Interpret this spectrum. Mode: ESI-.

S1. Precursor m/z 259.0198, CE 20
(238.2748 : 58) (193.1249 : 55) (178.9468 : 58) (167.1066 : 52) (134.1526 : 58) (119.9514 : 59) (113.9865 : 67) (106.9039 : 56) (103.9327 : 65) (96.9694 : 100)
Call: Reads as inorganic or metal-containing ion. Estimated probability 0.65. Retention time: 3.7 min.

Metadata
Source: Mus musculus
MS platform: Thermo Scientific Orbitrap Fusion
Study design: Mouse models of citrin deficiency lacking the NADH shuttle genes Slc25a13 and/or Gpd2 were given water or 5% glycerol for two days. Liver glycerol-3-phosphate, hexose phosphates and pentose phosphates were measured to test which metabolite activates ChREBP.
Genotype: Slc25a13 and Gpd2 double knockout
Treatment: 5% glycerol in drinking water
Method: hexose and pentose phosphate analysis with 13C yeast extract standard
Material: liver
Time: 2 days
Study: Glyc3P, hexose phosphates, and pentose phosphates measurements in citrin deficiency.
